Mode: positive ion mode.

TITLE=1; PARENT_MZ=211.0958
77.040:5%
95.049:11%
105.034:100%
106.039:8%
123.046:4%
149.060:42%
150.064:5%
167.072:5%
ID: [M+H]+ of C11H14O4, probably 2-(2-Hydroxyethoxy)ethyl benzoate, O=C(OCCOCCO)c1ccccc1. Class: Benzene and substituted derivatives. (p = 0.75). Retention time: 0.8 min.
Candidates for C11H14O4 [M+H]+, with the chance of each: 75% 2-(2-Hydroxyethoxy)ethyl benzoate, O=C(OCCOCCO)c1ccccc1; 25% something else
Assigned peaks: 77.040 C6H5+ phenyl; 95.049 C6H7O+ (loss of C5H8O3); 105.034 C7H5O+ benzoyl; 149.060 C9H9O2+ (piece *CCOC(=O)c1ccccc1)

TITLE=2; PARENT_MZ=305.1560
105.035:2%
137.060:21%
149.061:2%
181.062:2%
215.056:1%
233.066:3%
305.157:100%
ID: [M+Na]+ of C12H26O7, probably Hexaethylene glycol, OCCOCCOCCOCCOCCOCCO. Another ion of the same compound would help confirm this. (p = 0.79). Retention time: 2.1 min.
Assigned peaks: 105.035 C7H5O+; 137.060 C8H9O2+ (loss of C4H17NaO5); 149.061 C9H9O2+ (loss of C3H17NaO5); 233.066 C7H14NaO7+ (loss of C5H12); 305.157 C12H26NaO7+ precursor

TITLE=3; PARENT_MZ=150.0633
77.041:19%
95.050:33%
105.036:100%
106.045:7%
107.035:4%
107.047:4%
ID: Likely formula C7H7N3O ([M+H]+, ion C7H8N3O+). Some main peaks are unassigned, so the spectrum may be mixed. Retention time: 1.2 min.

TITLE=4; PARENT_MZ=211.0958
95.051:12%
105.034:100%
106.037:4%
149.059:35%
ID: [M+H]+ of C11H14O4, probably 2-(2-Hydroxyethoxy)ethyl benzoate, O=C(OCCOCCO)c1ccccc1. Class: Benzene and substituted derivatives. (p = 0.74). Retention time: 1.9 min.
Candidates for C11H14O4 [M+H]+, with the chance of each: 74% 2-(2-Hydroxyethoxy)ethyl benzoate, O=C(OCCOCCO)c1ccccc1; 26% something else
Assigned peaks: 105.034 C7H5O+ benzoyl; 149.059 C9H9O2+ (piece *CCOC(=O)c1ccccc1)

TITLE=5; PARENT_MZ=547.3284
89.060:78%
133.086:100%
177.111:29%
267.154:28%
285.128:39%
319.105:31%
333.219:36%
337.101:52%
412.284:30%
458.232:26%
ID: [M+H]+ of C24H50O13, probably dodecaethylene glycol, OCCOCCOCCOCCOCCOCCOCCOCCOCCOCCOCCOCCO. Class: Organooxygen compounds. (p = 0.81). Retention time: 3.3 min.
Candidates for C24H50O13 [M+H]+, with the chance of each: 81% dodecaethylene glycol, OCCOCCOCCOCCOCCOCCOCCOCCOCCOCCOCCOCCO; 19% something else
Assigned peaks: 89.060 C4H9O2+ (piece *CCOCCO); 133.086 C6H13O3+ (piece *CCOCCOCCO); 177.111 C8H17O4+ (piece *CCOCCOCCOCCO); 337.101 C9H21O13+

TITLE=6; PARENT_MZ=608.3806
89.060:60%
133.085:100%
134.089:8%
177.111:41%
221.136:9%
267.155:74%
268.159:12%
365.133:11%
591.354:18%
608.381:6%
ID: [M+NH4]+ of C26H54O14, probably HO-PEG13-OH, OCCOCCOCCOCCOCCOCCOCCOCCOCCOCCOCCOCCOCCO. Class: Organooxygen compounds. (p = 0.72). Retention time: 3.4 min.
Candidates for C26H54O14 [M+NH4]+, with the chance of each: 72% HO-PEG13-OH, OCCOCCOCCOCCOCCOCCOCCOCCOCCOCCOCCOCCOCCO; 28% something else
Assigned peaks: 89.060 C4H9O2+ (piece *CCOCCO); 133.085 C6H13O3+ (piece *CCOCCOCCO); 177.111 C8H17O4+ (piece *CCOCCOCCOCCO); 221.136 C10H21O5+ (piece *CCOCCOCCOCCOCCO); 591.354 C26H55O14+ (loss of NH3); 608.381 C26H58NO14+ precursor

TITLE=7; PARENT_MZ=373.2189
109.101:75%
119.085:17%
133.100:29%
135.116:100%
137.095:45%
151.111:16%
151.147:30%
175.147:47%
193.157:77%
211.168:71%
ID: Likely formula C19H32O7 ([M+H]+, ion C19H33O7+). Class: Fatty Acyls. (p = 0.98). Retention time: 3.6 min.
Candidates for C19H32O7 [M+H]+, with the chance of each: 12% CC1=CC(=O)CC(C)(C)C1CCC(C)OC1OC(CO)C(O)C(O)C1O; 88% something else
Assigned peaks: 109.101 C8H13+; 119.085 C9H11+; 133.100 C10H13+; 135.116 C10H15+; 137.095 C9H13O+; 151.111 C10H15O+; 151.147 C11H19+; 175.147 C13H19+ (loss of C6H14O7); 193.157 C13H21O+ (loss of C6H12O6); 211.168 C13H23O2+ (loss of C6H10O5)

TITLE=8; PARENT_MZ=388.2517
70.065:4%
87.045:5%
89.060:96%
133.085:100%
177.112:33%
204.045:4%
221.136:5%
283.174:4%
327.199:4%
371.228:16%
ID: [M+NH4]+ of C16H34O9, probably Octaethylene glycol, OCCOCCOCCOCCOCCOCCOCCOCCO. Class: Organooxygen compounds. (p = 0.89). Retention time: 2.8 min.
Candidates for C16H34O9 [M+NH4]+, with the chance of each: 89% Octaethylene glycol, OCCOCCOCCOCCOCCOCCOCCOCCO; 11% something else
Assigned peaks: 87.045 C4H7O2+; 89.060 C4H9O2+ (piece *CCOCCO); 133.085 C6H13O3+ (piece *CCOCCOCCO); 177.112 C8H17O4+ (piece *CCOCCOCCOCCO); 283.174 C12H27O7+ (piece *OCCOCCOCCOCCOCCOCCO); 371.228 C16H35O9+ (loss of NH3)

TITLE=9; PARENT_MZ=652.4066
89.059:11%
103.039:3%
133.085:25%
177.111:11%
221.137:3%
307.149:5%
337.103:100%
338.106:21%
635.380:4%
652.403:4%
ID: Tentative composition C28H62NO15+. Retention time: 3.5 min.

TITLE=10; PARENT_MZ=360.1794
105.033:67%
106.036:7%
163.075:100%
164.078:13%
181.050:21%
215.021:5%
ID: Tentatively Di(propylene glycol) dibenzoate, CC(COCC(C)OC(=O)c1ccccc1)OC(=O)c1ccccc1 (C20H22O5, [M+NH4]+). Class: Benzene and substituted derivatives. (p = 0.62). Retention time: 2.3 min.
Candidates for C20H22O5 [M+NH4]+, with the chance of each: 62% Di(propylene glycol) dibenzoate, CC(COCC(C)OC(=O)c1ccccc1)OC(=O)c1ccccc1; 14% 2-(2-benzoyloxypropoxy)propyl benzoate, CC(COC(=O)c1ccccc1)OCC(C)OC(=O)c1ccccc1; 6% 2-(1-benzoyloxypropan-2-yloxy)propyl benzoate, CC(COC(=O)c1ccccc1)OC(C)COC(=O)c1ccccc1; 4% 3-(3-benzoyloxypropoxy)propyl benzoate, O=C(OCCCOCCCOC(=O)c1ccccc1)c1ccccc1; 14% something else
Assigned peaks: 105.033 C7H5O+; 163.075 C10H11O2+ (loss of C10H15NO3); 181.050 C9H9O4+ (loss of C11H17NO)

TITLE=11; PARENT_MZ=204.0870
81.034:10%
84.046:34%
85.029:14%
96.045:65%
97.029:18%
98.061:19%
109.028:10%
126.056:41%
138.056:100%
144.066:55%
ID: Tentative composition C8H14NO5+. This scan alone may not settle the call. (p = 0.56). Retention time: 0.3 min.
Assigned peaks: 81.034 C5H5O+ (loss of C3H9NO4); 84.046 C4H6NO+ (loss of C4H8O4); 85.029 C4H5O2+ (loss of C4H9NO3); 96.045 C5H6NO+ (loss of C3H8O4); 97.029 C5H5O2+ (loss of C3H9NO3); 98.061 C5H8NO+ (loss of C3H6O4); 109.028 C6H5O2+ (loss of C2H9NO3); 126.056 C6H8NO2+ (loss of C2H6O3); 138.056 C7H8NO2+ (loss of CH6O3); 144.066 C6H10NO3+ (loss of C2H4O2)

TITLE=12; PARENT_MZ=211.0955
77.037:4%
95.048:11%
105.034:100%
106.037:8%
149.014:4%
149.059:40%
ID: [M+H]+ of C11H14O4, probably 2-(2-Hydroxyethoxy)ethyl benzoate, O=C(OCCOCCO)c1ccccc1. (p = 0.74). Retention time: 0.6 min.
Candidates for C11H14O4 [M+H]+, with the chance of each: 74% 2-(2-Hydroxyethoxy)ethyl benzoate, O=C(OCCOCCO)c1ccccc1; 26% something else
Assigned peaks: 77.037 C6H5+ phenyl; 95.048 C6H7O+ (loss of C5H8O3); 105.034 C7H5O+ benzoyl; 149.059 C9H9O2+ (piece *CCOC(=O)c1ccccc1)

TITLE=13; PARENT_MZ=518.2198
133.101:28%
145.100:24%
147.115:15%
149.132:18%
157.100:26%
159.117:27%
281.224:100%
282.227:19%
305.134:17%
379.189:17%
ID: Tentative composition C24H40NO7S2+. (p = 0.50). Retention time: 3.8 min.
Assigned peaks: 133.101 C10H13+; 145.100 C11H13+; 147.115 C11H15+; 149.132 C11H17+; 157.100 C12H13+; 159.117 C12H15+; 281.224 C21H29+; 305.134 C21H21S+; 379.189 C21H31O4S+ (loss of C3H9NO3S)

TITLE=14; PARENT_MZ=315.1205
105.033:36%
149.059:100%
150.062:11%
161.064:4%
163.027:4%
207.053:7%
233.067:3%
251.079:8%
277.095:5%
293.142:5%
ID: Tentatively Diethylene glycol dibenzoate, O=C(OCCOCCOC(=O)c1ccccc1)c1ccccc1 or a related isomer (C18H18O5, [M+H]+). This scan alone may not settle the call. (p = 0.58). Retention time: 3.4 min.
Candidates for C18H18O5 [M+H]+, with the chance of each: 28% Diethylene glycol dibenzoate, O=C(OCCOCCOC(=O)c1ccccc1)c1ccccc1; 3% COc1ccc2c(c1)OC1c3cc(OC)c(OC)cc3OCC21; 69% something else
Assigned peaks: 105.033 C7H5O+; 149.059 C9H9O2+ (loss of C9H10O3)

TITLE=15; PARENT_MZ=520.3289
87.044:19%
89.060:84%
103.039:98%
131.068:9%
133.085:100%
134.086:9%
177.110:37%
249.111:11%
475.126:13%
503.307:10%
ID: [M+NH4]+ of C22H46O12, probably undecaethylene glycol, OCCOCCOCCOCCOCCOCCOCCOCCOCCOCCOCCO. Class: Organooxygen compounds. (p = 0.85). Retention time: 3.2 min.
Candidates for C22H46O12 [M+NH4]+, with the chance of each: 85% undecaethylene glycol, OCCOCCOCCOCCOCCOCCOCCOCCOCCOCCOCCO; 15% something else
Assigned peaks: 87.044 C4H7O2+; 89.060 C4H9O2+ (piece *CCOCCO); 103.039 C4H7O3+; 133.085 C6H13O3+ (piece *CCOCCOCCO); 177.110 C8H17O4+ (piece *CCOCCOCCOCCO); 249.111 C14H17O4+; 503.307 C22H47O12+ (loss of NH3)

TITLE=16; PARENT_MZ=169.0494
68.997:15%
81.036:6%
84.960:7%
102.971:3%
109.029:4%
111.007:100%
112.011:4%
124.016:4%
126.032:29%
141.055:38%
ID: Tentatively 2,6-Dimethoxyquinone, COC1=CC(=O)C=C(OC)C1=O (C8H8O4, [M+H]+). Class: Organooxygen compounds. (p = 0.60). Retention time: 1.8 min.
Candidates for C8H8O4 [M+H]+, with the chance of each: 60% 2,6-Dimethoxyquinone, COC1=CC(=O)C=C(OC)C1=O; 14% 2,5-Dimethoxy-1,4-benzoquinone, COC1=CC(=O)C(OC)=CC1=O; 5% 4,5-dimethoxycyclohexa-3,5-diene-1,2-dione, COC1=CC(=O)C(=O)C=C1OC; 4% 3,5-dimethoxycyclohexa-3,5-diene-1,2-dione, COC1=CC(=O)C(=O)C(OC)=C1; 17% something else
Assigned peaks: 68.997 C3HO2+ (loss of C5H8O2); 111.007 C5H3O3+ (loss of C3H6O); 141.055 C7H9O3+ (loss of CO)

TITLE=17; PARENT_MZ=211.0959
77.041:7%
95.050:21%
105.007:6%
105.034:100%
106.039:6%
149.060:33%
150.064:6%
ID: [M+H]+ of C11H14O4, probably 2-(2-Hydroxyethoxy)ethyl benzoate, O=C(OCCOCCO)c1ccccc1. Class: Benzene and substituted derivatives. (p = 0.74). Retention time: 1.2 min.
Candidates for C11H14O4 [M+H]+, with the chance of each: 74% 2-(2-Hydroxyethoxy)ethyl benzoate, O=C(OCCOCCO)c1ccccc1; 26% something else
Assigned peaks: 95.050 C6H7O+ (loss of C5H8O3); 105.034 C7H5O+ benzoyl; 149.060 C9H9O2+ (piece *CCOC(=O)c1ccccc1)

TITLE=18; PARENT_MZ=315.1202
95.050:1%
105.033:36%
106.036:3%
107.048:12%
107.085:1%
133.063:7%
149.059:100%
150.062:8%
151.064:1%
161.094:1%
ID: Tentative composition C18H19O5+. This scan alone may not settle the call. (p = 0.52). Retention time: 3.7 min.
Candidates for C18H18O5 [M+H]+, with the chance of each: 41% Diethylene glycol dibenzoate, O=C(OCCOCCOC(=O)c1ccccc1)c1ccccc1; 59% something else
Assigned peaks: 105.033 C7H5O+; 107.048 C7H7O+; 133.063 C9H9O+ (loss of C9H10O4); 149.059 C9H9O2+ (loss of C9H10O3)

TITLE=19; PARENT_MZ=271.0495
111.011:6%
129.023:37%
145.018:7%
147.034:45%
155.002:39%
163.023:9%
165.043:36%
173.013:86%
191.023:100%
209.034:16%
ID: Likely metal adduct ion. (p = 0.62). Retention time: 0.5 min.

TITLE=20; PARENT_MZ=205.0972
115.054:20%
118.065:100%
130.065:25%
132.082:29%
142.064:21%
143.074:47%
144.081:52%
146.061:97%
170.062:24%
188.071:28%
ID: [M+H]+ of C11H12N2O2, probably Tryptophan, NC(Cc1c[nH]c2ccccc12)C(=O)O. Class: Indoles and derivatives. (p = 0.72). Retention time: 0.9 min.
Candidates for C11H12N2O2 [M+H]+, with the chance of each: 72% Tryptophan, NC(Cc1c[nH]c2ccccc12)C(=O)O; 28% something else
Assigned peaks: 115.054 C9H7+ (loss of C2H6N2O2); 118.065 C8H8N+ (piece *c1c[nH]c2ccccc12); 130.065 C9H8N+ indolylmethyl (quinolinium); 132.082 C9H10N+ (piece *Cc1c[nH]c2ccccc12); 142.064 C10H8N+ (loss of CH5NO2); 144.081 C10H10N+ (loss of CH3NO2); 146.061 C9H8NO+ (loss of C2H5NO); 188.071 C11H10NO2+ (loss of NH3)

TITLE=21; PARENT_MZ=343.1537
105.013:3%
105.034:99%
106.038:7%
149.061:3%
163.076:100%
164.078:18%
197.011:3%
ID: Tentatively Di(propylene glycol) dibenzoate, CC(COCC(C)OC(=O)c1ccccc1)OC(=O)c1ccccc1 (C20H22O5, [M+H]+). Class: Benzene and substituted derivatives. (p = 0.61). Retention time: 0.7 min.
Candidates for C20H22O5 [M+H]+, with the chance of each: 61% Di(propylene glycol) dibenzoate, CC(COCC(C)OC(=O)c1ccccc1)OC(=O)c1ccccc1; 11% 2-(2-benzoyloxypropoxy)propyl benzoate, CC(COC(=O)c1ccccc1)OCC(C)OC(=O)c1ccccc1; 10% 3-(3-benzoyloxypropoxy)propyl benzoate, O=C(OCCCOCCCOC(=O)c1ccccc1)c1ccccc1; 9% 2-(1-benzoyloxypropan-2-yloxy)propyl benzoate, CC(COC(=O)c1ccccc1)OC(C)COC(=O)c1ccccc1; 9% something else
Assigned peaks: 105.034 C7H5O+; 163.076 C10H11O2+ (loss of C10H12O3)

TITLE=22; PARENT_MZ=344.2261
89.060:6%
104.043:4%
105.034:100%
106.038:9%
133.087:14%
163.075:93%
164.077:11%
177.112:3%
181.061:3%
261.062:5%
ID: [M+NH4]+ of C14H30O8, probably heptaethylene glycol, OCCOCCOCCOCCOCCOCCOCCO. This scan alone may not settle the call. (p = 0.71). Retention time: 2.7 min.
Candidates for C14H30O8 [M+NH4]+, with the chance of each: 71% heptaethylene glycol, OCCOCCOCCOCCOCCOCCOCCO; 29% something else
Assigned peaks: 89.060 C4H9O2+ (piece *CCOCCO); 105.034 C7H5O+; 133.087 C6H13O3+ (piece *CCOCCOCCO); 163.075 C10H11O2+ (loss of C4H23NO6)

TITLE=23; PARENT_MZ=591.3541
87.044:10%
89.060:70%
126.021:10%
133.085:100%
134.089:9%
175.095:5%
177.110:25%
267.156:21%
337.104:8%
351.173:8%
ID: [M+H]+ of C26H54O14, probably HO-PEG13-OH, OCCOCCOCCOCCOCCOCCOCCOCCOCCOCCOCCOCCOCCO. Class: Organooxygen compounds. (p = 0.74). Retention time: 3.4 min.
Candidates for C26H54O14 [M+H]+, with the chance of each: 74% HO-PEG13-OH, OCCOCCOCCOCCOCCOCCOCCOCCOCCOCCOCCOCCOCCO; 26% something else
Assigned peaks: 87.044 C4H7O2+; 89.060 C4H9O2+ (piece *CCOCCO); 133.085 C6H13O3+ (piece *CCOCCOCCO); 175.095 C8H15O4+; 177.110 C8H17O4+ (piece *CCOCCOCCOCCO); 267.156 C15H23O4+

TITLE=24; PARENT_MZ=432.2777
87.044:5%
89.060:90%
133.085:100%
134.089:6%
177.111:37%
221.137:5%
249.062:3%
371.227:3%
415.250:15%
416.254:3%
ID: [M+NH4]+ of C18H38O10, probably Nonaethylene glycol, OCCOCCOCCOCCOCCOCCOCCOCCOCCO. Class: Organooxygen compounds. (p = 0.79). Retention time: 3.0 min.
Candidates for C18H38O10 [M+NH4]+, with the chance of each: 79% Nonaethylene glycol, OCCOCCOCCOCCOCCOCCOCCOCCOCCO; 21% something else
Assigned peaks: 87.044 C4H7O2+; 89.060 C4H9O2+ (piece *CCOCCO); 133.085 C6H13O3+ (piece *CCOCCOCCO); 177.111 C8H17O4+ (piece *CCOCCOCCOCCO); 221.137 C10H21O5+ (piece *CCOCCOCCOCCOCCO); 415.250 C18H39O10+ (loss of NH3)

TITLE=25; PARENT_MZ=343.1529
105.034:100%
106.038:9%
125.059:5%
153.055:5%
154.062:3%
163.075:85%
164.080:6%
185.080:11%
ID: Tentatively Di(propylene glycol) dibenzoate, CC(COCC(C)OC(=O)c1ccccc1)OC(=O)c1ccccc1 (C20H22O5, [M+H]+). Class: Benzene and substituted derivatives. (p = 0.60). Retention time: 2.3 min.
Candidates for C20H22O5 [M+H]+, with the chance of each: 60% Di(propylene glycol) dibenzoate, CC(COCC(C)OC(=O)c1ccccc1)OC(=O)c1ccccc1; 11% 2-(2-benzoyloxypropoxy)propyl benzoate, CC(COC(=O)c1ccccc1)OCC(C)OC(=O)c1ccccc1; 10% 3-(3-benzoyloxypropoxy)propyl benzoate, O=C(OCCCOCCCOC(=O)c1ccccc1)c1ccccc1; 9% 2-(1-benzoyloxypropan-2-yloxy)propyl benzoate, CC(COC(=O)c1ccccc1)OC(C)COC(=O)c1ccccc1; 10% something else
Assigned peaks: 105.034 C7H5O+; 125.059 C7H9O2+; 153.055 C8H9O3+ (loss of C12H14O2); 163.075 C10H11O2+ (loss of C10H12O3); 185.080 C9H13O4+ (loss of C11H10O)

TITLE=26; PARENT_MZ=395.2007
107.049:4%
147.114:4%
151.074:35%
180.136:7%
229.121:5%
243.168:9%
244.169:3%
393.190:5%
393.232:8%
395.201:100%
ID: Tentatively Megastigm-5-en-4-one 9-glucoside, CC1=C(CCC(C)OC2OC(CO)C(O)C(O)C2O)C(C)(C)CCC1=O or a related isomer (C19H32O7, [M+Na]+). Class: Fatty Acyls. Another ion of the same compound would help confirm this. (p = 0.51). Retention time: 3.6 min.
Assigned peaks: 107.049 C7H7O+; 229.121 C13H18NaO2+ (loss of C6H14O5); 395.201 C19H32NaO7+ precursor

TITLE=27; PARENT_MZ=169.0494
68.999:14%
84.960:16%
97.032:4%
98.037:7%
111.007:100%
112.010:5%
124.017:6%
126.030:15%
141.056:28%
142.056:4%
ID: Tentatively 2,6-Dimethoxyquinone, COC1=CC(=O)C=C(OC)C1=O (C8H8O4, [M+H]+). (p = 0.60). Retention time: 1.7 min.
Candidates for C8H8O4 [M+H]+, with the chance of each: 60% 2,6-Dimethoxyquinone, COC1=CC(=O)C=C(OC)C1=O; 14% 2,5-Dimethoxy-1,4-benzoquinone, COC1=CC(=O)C(OC)=CC1=O; 5% 4,5-dimethoxycyclohexa-3,5-diene-1,2-dione, COC1=CC(=O)C(=O)C=C1OC; 4% 3,5-dimethoxycyclohexa-3,5-diene-1,2-dione, COC1=CC(=O)C(=O)C(OC)=C1; 17% something else
Assigned peaks: 111.007 C5H3O3+ (loss of C3H6O); 141.056 C7H9O3+ (loss of CO)

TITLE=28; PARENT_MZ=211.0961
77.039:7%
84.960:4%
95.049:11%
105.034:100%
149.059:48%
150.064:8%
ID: [M+H]+ of C11H14O4, probably 2-(2-Hydroxyethoxy)ethyl benzoate, O=C(OCCOCCO)c1ccccc1. Class: Benzene and substituted derivatives. (p = 0.75). Retention time: 1.9 min.
Candidates for C11H14O4 [M+H]+, with the chance of each: 75% 2-(2-Hydroxyethoxy)ethyl benzoate, O=C(OCCOCCO)c1ccccc1; 25% something else
Assigned peaks: 77.039 C6H5+ phenyl; 95.049 C6H7O+ (loss of C5H8O3); 105.034 C7H5O+ benzoyl; 149.059 C9H9O2+ (piece *CCOC(=O)c1ccccc1)

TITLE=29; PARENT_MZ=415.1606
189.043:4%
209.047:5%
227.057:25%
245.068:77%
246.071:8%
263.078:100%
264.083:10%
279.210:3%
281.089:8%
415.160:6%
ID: Tentative composition C19H27O10+. May be an in-source fragment. (p = 0.54). Retention time: 3.5 min.
Assigned peaks: 209.047 C10H9O5+; 227.057 C10H11O6+ (loss of C9H16O4); 245.068 C10H13O7+ (loss of C9H14O3); 263.078 C10H15O8+ (loss of C9H12O2); 281.089 C10H17O9+ (loss of C9H10O); 415.160 C19H27O10+ precursor

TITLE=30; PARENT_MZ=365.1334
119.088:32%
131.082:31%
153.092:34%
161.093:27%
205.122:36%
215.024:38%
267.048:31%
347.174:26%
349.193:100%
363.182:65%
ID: Tentative composition C20H22NaO5+. This scan alone may not settle the call. Retention time: 3.8 min.

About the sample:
Species: Homo sapiens
Instrument: maXis
Preparation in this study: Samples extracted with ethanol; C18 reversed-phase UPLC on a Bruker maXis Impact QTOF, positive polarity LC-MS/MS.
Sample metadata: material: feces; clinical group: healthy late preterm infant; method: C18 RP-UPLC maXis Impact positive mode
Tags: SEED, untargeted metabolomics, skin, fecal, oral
